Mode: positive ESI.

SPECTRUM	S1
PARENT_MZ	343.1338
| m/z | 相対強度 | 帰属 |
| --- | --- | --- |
| 105.0314 | 47.5 | C7H5O+ |
| 106.0386 | 4.4 |  |
| 139.1055 | 1.9 |  |
| 149.0579 | 2.1 |  |
| 156.0771 | 3.7 |  |
| 163.0737 | 100.0 | C10H11O2+ |
| 163.1461 | 2.3 |  |
| 164.0758 | 12.5 |  |
| 165.0741 | 2.3 |  |
| 197.0437 | 1.9 |  |
| 208.0867 | 2.0 |  |
| 215.1404 | 2.2 |  |
| 217.0635 | 2.0 |  |
| 269.0069 | 2.2 |  |
| 284.0215 | 2.0 |  |
| 305.1647 | 2.3 |  |
| 341.1738 | 2.0 |  |
Interpretation: Tentative composition C16H23O8+. Estimated probability 0.65. Retention time: 1.8 min.
Chance of each structure for C16H22O8 [M+H]+: 10% O=C(OCCCOC1OC(CO)C(O)C(O)C1O)c1ccccc1 (in silico) | 90% not listed

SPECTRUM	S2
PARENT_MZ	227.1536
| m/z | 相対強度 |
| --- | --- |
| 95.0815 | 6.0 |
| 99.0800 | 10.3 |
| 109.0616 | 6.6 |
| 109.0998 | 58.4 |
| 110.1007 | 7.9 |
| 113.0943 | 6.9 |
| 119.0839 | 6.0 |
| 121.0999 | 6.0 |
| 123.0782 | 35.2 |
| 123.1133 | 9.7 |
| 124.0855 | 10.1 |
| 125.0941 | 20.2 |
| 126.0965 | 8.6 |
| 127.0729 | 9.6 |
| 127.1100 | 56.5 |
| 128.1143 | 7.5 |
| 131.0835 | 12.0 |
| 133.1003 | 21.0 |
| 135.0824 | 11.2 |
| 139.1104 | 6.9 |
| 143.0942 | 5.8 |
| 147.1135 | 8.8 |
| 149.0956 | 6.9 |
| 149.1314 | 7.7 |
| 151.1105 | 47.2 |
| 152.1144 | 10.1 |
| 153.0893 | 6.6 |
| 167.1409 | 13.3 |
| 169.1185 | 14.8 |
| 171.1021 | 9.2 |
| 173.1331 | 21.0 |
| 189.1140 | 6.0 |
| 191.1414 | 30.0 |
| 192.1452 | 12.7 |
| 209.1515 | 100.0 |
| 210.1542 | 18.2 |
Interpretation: Tentative composition C15H19N2+. This spectrum alone may not be enough to confirm it. Some main peaks are unassigned, so the spectrum may be mixed. Retention time: 2.9 min.

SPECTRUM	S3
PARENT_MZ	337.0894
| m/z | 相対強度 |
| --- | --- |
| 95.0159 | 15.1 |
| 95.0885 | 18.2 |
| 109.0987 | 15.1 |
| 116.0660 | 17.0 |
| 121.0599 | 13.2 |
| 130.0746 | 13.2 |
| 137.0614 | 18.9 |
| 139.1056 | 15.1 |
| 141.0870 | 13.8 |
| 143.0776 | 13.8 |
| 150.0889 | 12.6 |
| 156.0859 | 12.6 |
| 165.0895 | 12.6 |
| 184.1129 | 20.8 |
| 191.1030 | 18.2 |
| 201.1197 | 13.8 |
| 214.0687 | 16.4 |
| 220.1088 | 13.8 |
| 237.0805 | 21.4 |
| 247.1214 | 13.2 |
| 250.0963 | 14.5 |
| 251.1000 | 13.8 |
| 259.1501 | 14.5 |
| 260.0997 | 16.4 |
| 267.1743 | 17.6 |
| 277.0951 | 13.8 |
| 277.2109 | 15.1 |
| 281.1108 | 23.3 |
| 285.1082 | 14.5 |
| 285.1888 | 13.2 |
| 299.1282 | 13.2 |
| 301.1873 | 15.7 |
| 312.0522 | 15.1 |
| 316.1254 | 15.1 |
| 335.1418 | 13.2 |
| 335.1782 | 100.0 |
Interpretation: Tentative composition C14H18NaO8+. This spectrum alone may not be enough to confirm it. Retention time: 3.5 min.

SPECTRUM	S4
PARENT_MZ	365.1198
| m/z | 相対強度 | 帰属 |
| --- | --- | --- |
| 93.0033 | 3.6 |  |
| 101.0555 | 6.4 |  |
| 105.0313 | 26.7 |  |
| 106.0345 | 5.7 |  |
| 109.0636 | 3.3 |  |
| 128.0620 | 5.9 |  |
| 129.0531 | 7.9 |  |
| 141.0703 | 3.3 |  |
| 145.1243 | 4.3 |  |
| 149.0582 | 100.0 |  |
| 150.0641 | 9.4 |  |
| 151.0915 | 3.5 |  |
| 154.0244 | 5.0 |  |
| 155.0677 | 7.6 |  |
| 163.0710 | 5.3 | C8H12NaO2+ |
| 163.1257 | 3.6 |  |
| 177.0911 | 9.7 | C11H13O2+ |
| 191.1055 | 3.2 |  |
| 192.1073 | 3.2 |  |
| 193.1365 | 3.7 |  |
| 197.0101 | 5.5 |  |
| 198.0607 | 3.2 |  |
| 201.1104 | 29.3 |  |
| 222.0360 | 3.7 |  |
| 226.0534 | 3.6 |  |
| 243.0960 | 7.1 | C13H16NaO3+ |
| 245.1347 | 5.1 |  |
| 249.0501 | 3.6 |  |
| 267.2325 | 3.6 |  |
| 274.0830 | 7.9 |  |
| 275.0915 | 7.1 | C15H15O5+ (CH7NaO3 lost) |
| 277.0844 | 7.2 |  |
| 278.1084 | 4.2 |  |
| 285.1147 | 3.6 |  |
| 345.2220 | 5.3 |  |
| 363.2092 | 4.8 |  |
Interpretation: Tentative composition C16H22NaO8+. Another ion of the same compound would help confirm this. Estimated probability 0.50. Retention time: 4.7 min.

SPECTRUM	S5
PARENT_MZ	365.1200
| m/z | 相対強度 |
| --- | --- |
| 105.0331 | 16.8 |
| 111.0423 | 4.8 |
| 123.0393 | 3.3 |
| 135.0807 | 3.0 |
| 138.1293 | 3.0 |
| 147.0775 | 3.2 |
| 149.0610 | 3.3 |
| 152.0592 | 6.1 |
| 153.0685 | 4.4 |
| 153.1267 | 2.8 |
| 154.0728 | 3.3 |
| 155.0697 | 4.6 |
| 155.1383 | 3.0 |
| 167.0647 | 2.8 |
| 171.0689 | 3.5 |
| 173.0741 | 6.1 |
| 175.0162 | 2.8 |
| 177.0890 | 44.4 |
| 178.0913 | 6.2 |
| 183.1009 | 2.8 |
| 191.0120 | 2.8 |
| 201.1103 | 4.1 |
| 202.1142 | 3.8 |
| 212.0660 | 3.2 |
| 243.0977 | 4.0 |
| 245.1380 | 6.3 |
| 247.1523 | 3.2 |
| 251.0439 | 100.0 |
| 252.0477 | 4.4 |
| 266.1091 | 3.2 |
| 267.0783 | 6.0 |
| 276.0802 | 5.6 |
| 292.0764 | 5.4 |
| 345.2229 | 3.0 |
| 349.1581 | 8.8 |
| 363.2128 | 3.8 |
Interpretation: Tentative composition C16H22NaO8+. Another ion of the same compound would help confirm this. Retention time: 4.8 min.

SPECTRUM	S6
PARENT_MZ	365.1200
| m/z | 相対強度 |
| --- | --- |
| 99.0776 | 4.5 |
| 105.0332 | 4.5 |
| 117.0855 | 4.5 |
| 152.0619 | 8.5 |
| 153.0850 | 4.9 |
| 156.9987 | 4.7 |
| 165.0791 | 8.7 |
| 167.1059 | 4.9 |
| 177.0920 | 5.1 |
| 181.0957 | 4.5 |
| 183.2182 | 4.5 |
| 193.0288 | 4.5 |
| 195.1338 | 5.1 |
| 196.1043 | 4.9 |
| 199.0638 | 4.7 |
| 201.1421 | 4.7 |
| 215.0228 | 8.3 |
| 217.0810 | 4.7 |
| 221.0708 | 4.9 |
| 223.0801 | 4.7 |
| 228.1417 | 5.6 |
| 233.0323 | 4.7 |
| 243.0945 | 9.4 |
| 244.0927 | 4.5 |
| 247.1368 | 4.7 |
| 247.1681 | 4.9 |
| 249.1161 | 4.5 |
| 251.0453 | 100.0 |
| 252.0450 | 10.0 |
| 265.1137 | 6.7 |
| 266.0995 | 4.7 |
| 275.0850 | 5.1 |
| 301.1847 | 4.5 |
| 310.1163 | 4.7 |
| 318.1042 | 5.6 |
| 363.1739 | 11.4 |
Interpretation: Tentative composition C16H22NaO8+. Another ion of the same compound would help confirm this. Retention time: 4.8 min.

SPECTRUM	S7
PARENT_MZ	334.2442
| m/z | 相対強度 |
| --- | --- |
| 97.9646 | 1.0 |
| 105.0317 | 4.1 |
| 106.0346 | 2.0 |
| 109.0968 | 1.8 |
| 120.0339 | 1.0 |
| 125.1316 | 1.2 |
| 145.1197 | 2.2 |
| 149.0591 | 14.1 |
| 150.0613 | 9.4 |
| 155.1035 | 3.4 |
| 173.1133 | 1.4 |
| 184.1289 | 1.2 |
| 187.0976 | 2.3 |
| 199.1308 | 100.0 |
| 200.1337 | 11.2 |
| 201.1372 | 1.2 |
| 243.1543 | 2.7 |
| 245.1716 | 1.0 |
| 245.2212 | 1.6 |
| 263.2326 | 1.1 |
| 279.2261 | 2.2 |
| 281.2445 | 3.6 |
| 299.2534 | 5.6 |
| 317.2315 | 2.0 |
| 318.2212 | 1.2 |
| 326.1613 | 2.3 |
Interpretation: Tentative composition C21H33O3+. What was isolated is the M+1 isotope of that ion. Estimated probability 0.51. Retention time: 5.6 min.

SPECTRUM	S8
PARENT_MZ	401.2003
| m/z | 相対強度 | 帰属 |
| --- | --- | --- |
| 98.9816 | 3.6 |  |
| 101.0945 | 3.5 |  |
| 105.0319 | 29.3 | C7H5O+ |
| 106.0361 | 2.2 |  |
| 111.0410 | 4.1 |  |
| 125.0005 | 4.0 |  |
| 143.0050 | 5.6 |  |
| 163.0730 | 100.0 | C10H11O2+ |
| 163.1003 | 3.8 |  |
| 164.0775 | 9.9 |  |
| 167.0725 | 4.5 |  |
| 199.0698 | 16.1 |  |
| 200.0713 | 9.6 |  |
| 201.1143 | 8.3 |  |
| 202.1080 | 4.0 |  |
| 225.0907 | 3.1 |  |
| 228.1357 | 3.6 |  |
| 235.2319 | 3.5 |  |
| 243.0945 | 6.1 |  |
| 243.1276 | 4.3 |  |
| 255.1319 | 3.8 |  |
| 255.1902 | 4.1 |  |
| 256.1740 | 3.8 |  |
| 287.9991 | 3.3 |  |
| 288.1003 | 3.3 |  |
| 299.1581 | 26.7 |  |
| 300.1608 | 13.3 |  |
| 328.1840 | 4.3 |  |
| 336.1686 | 3.5 |  |
| 343.1508 | 5.6 | C20H23O5+ (C3H6O lost) |
| 381.2957 | 4.0 |  |
| 383.3016 | 3.5 |  |
| 399.2457 | 8.1 |  |
| 399.3138 | 3.1 |  |
Interpretation: C23H29O6+; most likely C23H28O6 as [M+H]+. No structure assigned. Likely class: Benzene and substituted derivatives. Estimated probability 0.84. Retention time: 6.1 min.
Chance of each structure for C23H28O6 [M+H]+: 48% 2-[2-(2-benzoyloxypropoxy)propoxy]propyl benzoate, CC(COC(=O)c1ccccc1)OCC(C)OCC(C)OC(=O)c1ccccc1 | 16% 3-[3-(3-benzoyloxypropoxy)propoxy]propyl benzoate, O=C(OCCCOCCCOCCCOC(=O)c1ccccc1)c1ccccc1 | 36% not listed

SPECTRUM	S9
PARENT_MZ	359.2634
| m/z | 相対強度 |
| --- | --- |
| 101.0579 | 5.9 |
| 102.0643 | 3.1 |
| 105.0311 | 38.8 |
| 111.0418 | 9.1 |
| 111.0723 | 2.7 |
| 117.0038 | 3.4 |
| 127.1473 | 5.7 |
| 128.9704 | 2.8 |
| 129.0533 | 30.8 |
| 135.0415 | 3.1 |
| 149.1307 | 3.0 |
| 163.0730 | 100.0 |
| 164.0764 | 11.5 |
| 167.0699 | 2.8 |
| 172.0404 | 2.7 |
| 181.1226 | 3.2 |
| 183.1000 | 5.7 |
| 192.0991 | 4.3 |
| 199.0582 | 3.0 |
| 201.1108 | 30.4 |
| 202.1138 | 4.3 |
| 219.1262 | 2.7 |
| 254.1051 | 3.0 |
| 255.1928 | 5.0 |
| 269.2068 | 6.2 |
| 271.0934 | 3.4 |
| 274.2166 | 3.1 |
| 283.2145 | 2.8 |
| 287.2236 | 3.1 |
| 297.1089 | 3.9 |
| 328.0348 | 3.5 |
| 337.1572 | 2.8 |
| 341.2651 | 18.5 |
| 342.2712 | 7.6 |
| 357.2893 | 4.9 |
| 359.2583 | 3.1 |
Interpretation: Likely magnesium adduct ion: MgC17H36N4ONa+. Estimated probability 0.52. Retention time: 6.6 min.

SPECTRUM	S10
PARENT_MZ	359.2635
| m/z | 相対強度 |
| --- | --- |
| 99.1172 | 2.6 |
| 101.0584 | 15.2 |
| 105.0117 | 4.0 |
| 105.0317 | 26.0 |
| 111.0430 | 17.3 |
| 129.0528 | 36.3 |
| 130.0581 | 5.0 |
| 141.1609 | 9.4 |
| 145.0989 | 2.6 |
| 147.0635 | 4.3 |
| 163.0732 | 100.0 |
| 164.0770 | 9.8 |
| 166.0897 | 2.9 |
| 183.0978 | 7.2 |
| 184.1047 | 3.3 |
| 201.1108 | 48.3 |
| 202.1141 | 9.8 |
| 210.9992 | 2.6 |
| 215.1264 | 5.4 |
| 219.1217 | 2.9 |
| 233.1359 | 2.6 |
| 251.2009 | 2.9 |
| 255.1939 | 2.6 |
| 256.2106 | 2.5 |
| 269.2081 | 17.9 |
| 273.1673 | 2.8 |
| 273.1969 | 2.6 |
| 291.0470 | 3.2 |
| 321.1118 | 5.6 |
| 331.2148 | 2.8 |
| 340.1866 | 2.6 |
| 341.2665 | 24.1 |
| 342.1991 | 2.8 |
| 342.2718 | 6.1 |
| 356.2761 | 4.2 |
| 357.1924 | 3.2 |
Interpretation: Likely magnesium adduct ion: MgC17H36N4ONa+. Estimated probability 0.52. Retention time: 6.6 min.

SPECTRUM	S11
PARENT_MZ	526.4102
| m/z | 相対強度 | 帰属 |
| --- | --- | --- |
| 113.1295 | 1.5 |  |
| 117.0942 | 2.4 |  |
| 124.0811 | 2.8 |  |
| 133.0844 | 24.4 |  |
| 134.0865 | 3.9 |  |
| 136.0994 | 1.5 |  |
| 177.1095 | 21.8 |  |
| 178.1122 | 2.1 |  |
| 183.2111 | 7.5 | C13H27+ |
| 221.1363 | 17.4 |  |
| 222.1395 | 2.0 |  |
| 227.2325 | 2.4 |  |
| 239.1506 | 3.6 |  |
| 265.1644 | 4.1 | C12H25O6+ |
| 266.1631 | 2.6 |  |
| 271.2612 | 10.0 | C17H35O2+ |
| 272.2615 | 1.8 |  |
| 278.0921 | 1.5 |  |
| 283.1738 | 4.9 |  |
| 309.1907 | 4.1 |  |
| 315.2887 | 4.9 | C19H39O3+ |
| 316.2896 | 1.6 |  |
| 327.1996 | 57.0 |  |
| 328.2046 | 8.9 |  |
| 329.2066 | 2.1 |  |
| 378.2467 | 1.7 |  |
| 421.3559 | 3.4 |  |
| 465.3824 | 3.2 |  |
| 466.3883 | 1.7 |  |
| 509.4026 | 100.0 |  |
| 510.4060 | 35.3 |  |
| 511.4127 | 6.9 |  |
| 512.4118 | 2.6 |  |
| 523.2175 | 13.7 |  |
| 523.3521 | 1.6 |  |
| 524.2225 | 8.4 |  |
Interpretation: Tentative composition C30H56NO6+. Another ion of the same compound would help confirm this. Estimated probability 0.51. Retention time: 6.8 min.

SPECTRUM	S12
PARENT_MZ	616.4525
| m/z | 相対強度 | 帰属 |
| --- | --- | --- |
| 108.0838 | 8.1 |  |
| 111.0425 | 28.5 |  |
| 112.0472 | 7.6 |  |
| 129.0529 | 20.3 |  |
| 181.0717 | 8.7 |  |
| 201.1095 | 46.5 |  |
| 231.1944 | 8.7 | C13H27O3+ |
| 251.1568 | 15.1 |  |
| 255.1934 | 34.3 |  |
| 257.2027 | 7.3 |  |
| 259.9572 | 7.3 |  |
| 269.2444 | 8.4 | C17H33O2+ |
| 273.2041 | 15.4 | C15H29O4+ |
| 292.1538 | 7.6 | C16H22NO4+ |
| 309.2770 | 15.4 |  |
| 327.2513 | 100.0 |  |
| 328.2549 | 31.1 |  |
| 329.1570 | 72.9 |  |
| 329.2552 | 7.8 |  |
| 330.1638 | 19.5 | C17H25NNaO4+ |
| 345.2618 | 15.1 | C19H37O5+ |
| 415.3273 | 8.1 |  |
| 437.2899 | 12.5 |  |
| 455.2993 | 37.2 |  |
| 456.3017 | 12.5 |  |
| 460.3128 | 8.1 |  |
| 466.6689 | 7.8 |  |
| 473.3073 | 82.6 |  |
| 474.3164 | 17.2 | C26H45NNaO5+ |
| 599.4476 | 89.3 |  |
| 600.4518 | 62.5 |  |
| 601.4567 | 10.8 |  |
| 612.9252 | 8.4 |  |
| 613.4273 | 12.5 |  |
| 613.4713 | 9.9 |  |
| 614.4670 | 9.9 |  |
Interpretation: Tentative composition C35H63NNaO6+. Another ion of the same compound would help confirm this. Estimated probability 0.69. Retention time: 8.9 min.

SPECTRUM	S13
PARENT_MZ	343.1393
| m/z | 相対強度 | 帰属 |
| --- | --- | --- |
| 105.0310 | 41.1 |  |
| 107.9598 | 5.7 |  |
| 121.0642 | 5.4 | C8H9O+ |
| 141.1105 | 6.5 |  |
| 163.0732 | 100.0 | C10H11O2+ |
| 164.0335 | 5.1 |  |
| 164.0743 | 13.2 |  |
| 181.1118 | 7.0 |  |
| 193.0260 | 5.7 |  |
| 211.1465 | 5.1 |  |
| 293.2150 | 6.8 |  |
| 327.0751 | 8.6 |  |
| 340.3607 | 3.8 |  |
| 341.2589 | 11.4 |  |
Interpretation: Tentative composition C16H23O8+. This scan alone may not settle the call. Estimated probability 0.73. Retention time: 9.0 min.

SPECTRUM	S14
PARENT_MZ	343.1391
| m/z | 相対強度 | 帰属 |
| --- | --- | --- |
| 105.0317 | 53.5 | C7H5O+ |
| 107.9640 | 5.8 |  |
| 163.0740 | 100.0 | C10H11O2+ |
| 164.0782 | 17.4 |  |
| 207.1272 | 5.2 |  |
| 253.9310 | 5.2 |  |
| 275.9049 | 5.5 |  |
| 279.1607 | 5.2 |  |
| 283.1745 | 5.5 |  |
| 327.0887 | 5.2 |  |
| 327.2181 | 5.2 |  |
| 341.2704 | 10.5 |  |
| 341.3025 | 6.6 |  |
Interpretation: C16H23O8+; most likely C16H22O8 as [M+H]+. No structure assigned. This scan alone may not settle the call. Estimated probability 0.70. Retention time: 9.1 min.

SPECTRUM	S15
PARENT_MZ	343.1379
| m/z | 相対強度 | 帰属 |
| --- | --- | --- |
| 105.0332 | 43.3 | C7H5O+ |
| 162.8643 | 6.1 |  |
| 163.0730 | 100.0 | C10H11O2+ |
| 164.0756 | 20.0 |  |
| 165.0817 | 5.3 |  |
| 225.1247 | 5.3 |  |
| 291.1894 | 5.3 |  |
| 309.2078 | 5.3 |  |
| 327.0767 | 6.1 |  |
| 328.0707 | 5.8 |  |
| 340.2966 | 5.8 |  |
| 341.1970 | 7.8 |  |
| 341.2609 | 4.7 |  |
Interpretation: C16H23O8+; most likely C16H22O8 as [M+H]+. No structure assigned. This scan alone may not settle the call. Estimated probability 0.70. Retention time: 9.1 min.

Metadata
Sample origin: Homo sapiens
MS platform: maXis
Material: skin swab
Data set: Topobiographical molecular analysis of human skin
